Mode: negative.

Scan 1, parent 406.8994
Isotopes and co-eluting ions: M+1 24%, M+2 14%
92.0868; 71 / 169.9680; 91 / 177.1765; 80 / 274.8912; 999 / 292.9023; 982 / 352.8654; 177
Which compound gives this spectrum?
Likely inorganic or metal-containing ion. Retention time: 1300 s. Energy setting: 35.

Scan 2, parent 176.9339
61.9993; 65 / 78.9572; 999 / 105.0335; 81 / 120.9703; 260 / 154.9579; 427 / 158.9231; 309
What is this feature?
Likely inorganic or metal-containing ion. The spectrum may be mixed. Retention time: 1230 s. Energy setting: 35.

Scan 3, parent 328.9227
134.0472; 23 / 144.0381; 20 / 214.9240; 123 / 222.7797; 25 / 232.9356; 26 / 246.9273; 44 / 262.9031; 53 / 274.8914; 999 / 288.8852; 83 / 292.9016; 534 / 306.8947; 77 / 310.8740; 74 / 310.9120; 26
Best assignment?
Likely inorganic or metal-containing ion. Retention time: 1266 s. Energy setting: 35.

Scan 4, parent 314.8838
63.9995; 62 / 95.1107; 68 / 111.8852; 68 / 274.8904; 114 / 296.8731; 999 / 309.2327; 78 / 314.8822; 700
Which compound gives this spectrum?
Likely inorganic or metal-containing ion. Retention time: 1272 s. Energy setting: 35.

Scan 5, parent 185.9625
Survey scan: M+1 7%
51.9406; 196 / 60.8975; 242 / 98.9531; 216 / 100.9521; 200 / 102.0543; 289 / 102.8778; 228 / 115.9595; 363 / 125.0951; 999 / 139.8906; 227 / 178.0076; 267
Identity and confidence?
Likely inorganic or metal-containing ion. Retention time: 1262 s. Energy setting: 35.

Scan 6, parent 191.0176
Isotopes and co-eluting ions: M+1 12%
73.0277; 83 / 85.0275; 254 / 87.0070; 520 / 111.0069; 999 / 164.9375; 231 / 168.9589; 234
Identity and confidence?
Ion formula C6H7O7-; adduct and structure open. This scan alone may not settle the call. Much of the strong signal is not assigned to this ion. Retention time: 1280 s. Energy setting: 35.

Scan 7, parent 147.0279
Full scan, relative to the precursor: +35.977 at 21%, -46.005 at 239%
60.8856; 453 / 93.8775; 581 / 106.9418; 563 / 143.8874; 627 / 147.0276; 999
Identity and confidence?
Likely inorganic or metal-containing ion. Retention time: 1283 s. Energy setting: 35.

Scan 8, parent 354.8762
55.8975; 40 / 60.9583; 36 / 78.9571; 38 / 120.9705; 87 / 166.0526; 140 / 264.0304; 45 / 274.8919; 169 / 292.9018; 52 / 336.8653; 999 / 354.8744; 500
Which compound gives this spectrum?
Likely inorganic or metal-containing ion. Retention time: 1276 s. Energy setting: 35.

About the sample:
Source: Mus musculus
Mass spectrometer: Thermo Q Exactive Orbitrap
Health: diabetic pregnancy (hyperglycemic)
Genotype: Akita diabetic dam
Material: fetal brain
Time: embryonic day 15
Treatment: 13C-glucose infusion of dam for 3 hours
Sample: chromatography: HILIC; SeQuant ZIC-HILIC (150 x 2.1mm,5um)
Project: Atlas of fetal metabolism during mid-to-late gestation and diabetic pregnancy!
